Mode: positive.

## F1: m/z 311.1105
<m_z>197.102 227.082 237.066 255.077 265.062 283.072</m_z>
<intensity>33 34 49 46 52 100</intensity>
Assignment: Ion formula C13H20NaO7+; adduct and structure open. This ion alone may not settle the call. Some main peaks are unassigned, so the spectrum may be mixed.

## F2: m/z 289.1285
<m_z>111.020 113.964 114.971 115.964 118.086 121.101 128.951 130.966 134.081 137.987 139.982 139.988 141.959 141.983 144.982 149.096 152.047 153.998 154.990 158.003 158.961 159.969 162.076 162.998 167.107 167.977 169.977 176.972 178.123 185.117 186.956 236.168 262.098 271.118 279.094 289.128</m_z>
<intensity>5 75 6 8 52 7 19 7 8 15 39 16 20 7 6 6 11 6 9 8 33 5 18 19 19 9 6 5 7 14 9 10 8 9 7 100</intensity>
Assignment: Ion formula C13H21O7+; adduct and structure open. This scan alone may not settle the call. Some main peaks are unassigned, so the spectrum may be mixed.

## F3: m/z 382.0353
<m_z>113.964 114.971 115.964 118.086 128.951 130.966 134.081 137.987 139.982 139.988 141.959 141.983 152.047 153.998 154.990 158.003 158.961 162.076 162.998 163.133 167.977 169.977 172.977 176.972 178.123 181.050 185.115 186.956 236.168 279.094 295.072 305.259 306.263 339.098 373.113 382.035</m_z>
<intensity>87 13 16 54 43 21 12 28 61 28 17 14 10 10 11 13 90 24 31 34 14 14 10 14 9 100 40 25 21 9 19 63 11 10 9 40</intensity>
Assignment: Reads as siloxane background ion. This scan alone may not settle the call. Confidence 0.93.

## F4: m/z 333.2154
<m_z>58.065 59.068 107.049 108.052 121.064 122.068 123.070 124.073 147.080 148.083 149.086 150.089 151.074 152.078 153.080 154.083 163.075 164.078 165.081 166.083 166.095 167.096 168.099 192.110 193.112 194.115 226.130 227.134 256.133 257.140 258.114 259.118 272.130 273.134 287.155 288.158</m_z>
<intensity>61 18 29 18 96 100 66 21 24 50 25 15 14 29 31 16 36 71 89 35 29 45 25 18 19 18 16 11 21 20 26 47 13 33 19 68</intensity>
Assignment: Mass differences fit C2H7N to 288.158. Fragments with one fitting formula: 121.064 C8H9O+, 107.049 C7H7O+, 58.065 C3H8N+. No formula scored well. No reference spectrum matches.

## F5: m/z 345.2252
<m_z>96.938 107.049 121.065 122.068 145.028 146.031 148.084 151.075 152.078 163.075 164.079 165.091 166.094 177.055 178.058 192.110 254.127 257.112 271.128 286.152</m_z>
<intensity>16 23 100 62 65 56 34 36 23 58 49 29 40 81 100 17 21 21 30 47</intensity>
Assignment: Mass differences fit C3H9N to 286.152. Fragments with one fitting formula: 121.065 C8H9O+, 107.049 C7H7O+. No formula scored well. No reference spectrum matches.

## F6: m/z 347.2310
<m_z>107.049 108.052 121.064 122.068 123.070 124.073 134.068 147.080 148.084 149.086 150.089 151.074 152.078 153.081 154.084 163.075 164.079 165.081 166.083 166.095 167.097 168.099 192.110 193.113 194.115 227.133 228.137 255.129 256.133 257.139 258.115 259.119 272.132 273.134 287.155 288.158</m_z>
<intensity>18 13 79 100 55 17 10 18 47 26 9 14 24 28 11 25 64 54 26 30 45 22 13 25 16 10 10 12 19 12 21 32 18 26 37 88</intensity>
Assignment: Fragments with one fitting formula: 121.064 C8H9O+, 107.049 C7H7O+. No formula scored well. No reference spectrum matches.

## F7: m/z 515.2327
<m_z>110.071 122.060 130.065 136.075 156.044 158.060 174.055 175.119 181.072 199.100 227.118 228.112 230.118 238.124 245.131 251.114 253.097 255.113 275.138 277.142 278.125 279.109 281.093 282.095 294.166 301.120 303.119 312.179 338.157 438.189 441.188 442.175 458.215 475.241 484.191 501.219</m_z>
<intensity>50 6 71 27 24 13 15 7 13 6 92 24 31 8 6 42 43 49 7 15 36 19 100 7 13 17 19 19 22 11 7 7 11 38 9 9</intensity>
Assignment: Fragments with one fitting formula: 136.075 C8H10NO+, 130.065 C9H8N+, 122.060 C7H8NO+, 110.071 C5H8N3+. Possible markers: 136.075 (tyrosine immonium), 130.065 (indole methylene), 110.071 (histidine immonium). Candidate ion formulas, none certain: C26H35N4O5S+ 0.18. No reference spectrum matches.

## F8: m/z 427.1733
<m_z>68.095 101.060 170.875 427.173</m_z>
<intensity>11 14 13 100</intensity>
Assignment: Ion formula probably C22H28NaO7+. This scan alone may not settle the call.

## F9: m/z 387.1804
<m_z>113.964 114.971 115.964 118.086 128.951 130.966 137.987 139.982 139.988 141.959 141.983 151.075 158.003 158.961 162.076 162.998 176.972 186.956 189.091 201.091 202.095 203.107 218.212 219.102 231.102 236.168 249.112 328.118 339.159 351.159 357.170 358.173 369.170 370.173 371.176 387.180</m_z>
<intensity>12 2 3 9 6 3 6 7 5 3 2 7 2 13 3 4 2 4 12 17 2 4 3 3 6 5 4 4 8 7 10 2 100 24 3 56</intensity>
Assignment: C22H27O6+; most likely C22H26O6 as [M+H]+. No structure assigned. Confidence 0.74.
Fragment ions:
- 387.180 C22H27O6+ precursor
- 369.170 C22H25O5+ (loss of H2O)
- 357.170 C21H25O5+ (loss of CH2O)
- 351.159 C22H23O4+ (loss of 2 H2O)
- 339.159 C21H23O4+ (loss of CH4O2)
- 249.112 C14H17O4+ (loss of C8H10O2)
- 231.102 C14H15O3+ (loss of C8H12O3)
- 203.107 C13H15O2+ (loss of C9H12O4)
- 201.091 C13H13O2+ (loss of C9H14O4)
- 189.091 C12H13O2+ (loss of C10H14O4)
- 151.075 C9H11O2+
Structure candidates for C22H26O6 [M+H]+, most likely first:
- eudesmin, COc1ccc(C2OCC3C(c4ccc(OC)c(OC)c4)OCC23)cc1OC: 26%
- none of these: 74%

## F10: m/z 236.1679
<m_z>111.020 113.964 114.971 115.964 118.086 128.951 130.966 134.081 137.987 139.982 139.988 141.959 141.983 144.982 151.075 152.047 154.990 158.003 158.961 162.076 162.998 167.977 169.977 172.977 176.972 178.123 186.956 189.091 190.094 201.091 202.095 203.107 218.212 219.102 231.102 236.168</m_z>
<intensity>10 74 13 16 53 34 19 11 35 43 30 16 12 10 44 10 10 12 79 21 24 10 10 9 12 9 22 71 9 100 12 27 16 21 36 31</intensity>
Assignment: Fragments with one fitting formula: 118.086 C5H12NO2+. No formula scored well. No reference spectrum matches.

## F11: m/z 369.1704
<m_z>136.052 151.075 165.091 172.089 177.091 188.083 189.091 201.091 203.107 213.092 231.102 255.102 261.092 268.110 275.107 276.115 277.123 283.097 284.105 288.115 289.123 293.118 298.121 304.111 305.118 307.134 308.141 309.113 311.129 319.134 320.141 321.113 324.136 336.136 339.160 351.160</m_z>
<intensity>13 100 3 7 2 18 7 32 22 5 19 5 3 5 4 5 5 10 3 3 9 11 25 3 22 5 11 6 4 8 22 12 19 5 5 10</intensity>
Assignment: Tentatively eudesmin, COc1ccc(C2OCC3C(c4ccc(OC)c(OC)c4)OCC23)cc1OC (C22H26O6, [M+H-H2O]+). Likely class: Furanoid lignans. Confidence 0.54.
Fragment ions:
- 351.160 C22H23O4+ (loss of H2O)
- 321.113 C20H17O4+ (loss of C2H8O)
- 320.141 C21H20O3+•
- 309.113 C19H17O4+ (loss of C3H8O)
- 255.102 C16H15O3+ (loss of C6H10O2)
- 231.102 C14H15O3+ (loss of C8H10O2)
- 213.092 C14H13O2+ (loss of C8H12O3)
- 203.107 C13H15O2+ (loss of C9H10O3)
- 201.091 C13H13O2+ (loss of C9H12O3)
- 189.091 C12H13O2+ (loss of C10H12O3)
- 188.083 C12H12O2+•
- 151.075 C9H11O2+
- 136.052 C8H8O2+•
Structure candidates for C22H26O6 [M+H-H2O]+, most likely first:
- eudesmin, COc1ccc(C2OCC3C(c4ccc(OC)c(OC)c4)OCC23)cc1OC: 54%
- none of these: 46%

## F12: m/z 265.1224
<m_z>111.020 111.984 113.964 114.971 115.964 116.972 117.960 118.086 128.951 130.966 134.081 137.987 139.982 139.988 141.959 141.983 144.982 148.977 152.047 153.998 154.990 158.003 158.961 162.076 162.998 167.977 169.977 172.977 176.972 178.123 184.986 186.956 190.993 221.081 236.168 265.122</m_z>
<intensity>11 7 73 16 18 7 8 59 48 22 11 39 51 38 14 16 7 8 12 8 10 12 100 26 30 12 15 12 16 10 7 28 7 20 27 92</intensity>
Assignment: Ion formula C18H17O2+; adduct and structure open. This scan alone may not settle the call. Some main peaks are unassigned, so the spectrum may be mixed.

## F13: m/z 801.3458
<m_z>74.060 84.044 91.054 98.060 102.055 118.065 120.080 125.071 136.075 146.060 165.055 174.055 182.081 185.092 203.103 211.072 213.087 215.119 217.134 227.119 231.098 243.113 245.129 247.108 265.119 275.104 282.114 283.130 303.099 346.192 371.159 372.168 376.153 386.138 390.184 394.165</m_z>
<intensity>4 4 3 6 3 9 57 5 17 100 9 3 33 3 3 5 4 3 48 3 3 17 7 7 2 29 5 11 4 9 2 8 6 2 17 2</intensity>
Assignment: Fragments with one fitting formula: 136.075 C8H10NO+, 125.071 C6H9N2O+, 120.080 C8H10N+, 118.065 C8H8N+, 98.060 C5H8NO+. Possible markers: 136.075 (tyrosine immonium), 120.080 (phenylalanine immonium). No formula scored well. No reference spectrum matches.

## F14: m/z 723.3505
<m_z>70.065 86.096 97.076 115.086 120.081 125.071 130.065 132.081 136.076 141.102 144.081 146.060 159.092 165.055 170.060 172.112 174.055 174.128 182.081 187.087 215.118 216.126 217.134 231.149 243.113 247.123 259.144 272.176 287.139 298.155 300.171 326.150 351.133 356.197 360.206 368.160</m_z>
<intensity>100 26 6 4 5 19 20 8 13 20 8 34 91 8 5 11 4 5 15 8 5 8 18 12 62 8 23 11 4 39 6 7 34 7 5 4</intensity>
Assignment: Ion formula probably C40H47N6O7+. Confidence 0.79.
Fragment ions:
- 360.206 C23H26N3O+
- 356.197 C20H26N3O3+
- 326.150 C18H20N3O3+
- 300.171 C17H22N3O2+
- 298.155 C17H20N3O2+
- 272.176 C16H22N3O+
- 259.144 C15H19N2O2+
- 247.123 C17H15N2+
- 243.113 C14H15N2O2+
- 231.149 C14H19N2O+
- 217.134 C13H17N2O+
- 215.118 C13H15N2O+
- 187.087 C11H11N2O+
- 182.081 C9H12NO3+
- 174.128 C12H16N+
- 174.055 C10H8NO2+
- 172.112 C12H14N+
- 170.060 C11H8NO+
- 165.055 C9H9O3+
- 159.092 C10H11N2+
- 146.060 C9H8NO+
- 144.081 C10H10N+
- 141.102 C7H13N2O+
- 136.076 C8H10NO+
- 132.081 C9H10N+
- 130.065 C9H8N+
- 125.071 C6H9N2O+
- 120.081 C8H10N+
- 115.086 C5H11N2O+
- 97.076 C5H9N2+
- 86.096 C5H12N+
- 70.065 C4H8N+

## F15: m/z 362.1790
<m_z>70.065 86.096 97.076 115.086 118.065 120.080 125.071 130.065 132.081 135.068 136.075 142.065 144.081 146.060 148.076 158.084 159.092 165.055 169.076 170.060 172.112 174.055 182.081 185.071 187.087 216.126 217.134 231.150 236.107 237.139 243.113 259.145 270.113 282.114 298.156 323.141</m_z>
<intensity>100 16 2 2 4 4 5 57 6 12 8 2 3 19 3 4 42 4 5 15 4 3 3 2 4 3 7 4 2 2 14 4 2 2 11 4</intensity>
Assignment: Fragments with one fitting formula: 159.092 C10H11N2+, 136.075 C8H10NO+, 132.081 C9H10N+, 130.065 C9H8N+, 86.096 C5H12N+, 70.065 C4H8N+. Possible markers: 159.092 (tryptophan immonium), 130.065 (indole methylene), 86.096 (leucine or isoleucine immonium). No formula scored well. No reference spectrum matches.

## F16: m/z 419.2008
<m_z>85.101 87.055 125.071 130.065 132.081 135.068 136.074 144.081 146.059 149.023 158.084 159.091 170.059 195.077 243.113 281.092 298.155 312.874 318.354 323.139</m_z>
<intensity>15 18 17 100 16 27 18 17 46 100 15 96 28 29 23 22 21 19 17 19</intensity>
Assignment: Fragments with one fitting formula: 159.091 C10H11N2+, 144.081 C10H10N+, 132.081 C9H10N+, 130.065 C9H8N+, 125.071 C6H9N2O+, 87.055 C3H7N2O+, 85.101 C6H13+. Possible markers: 159.091 (tryptophan immonium), 130.065 (indole methylene). Candidate ion formulas, none certain: C22H31N2O4S+ 0.18. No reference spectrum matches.
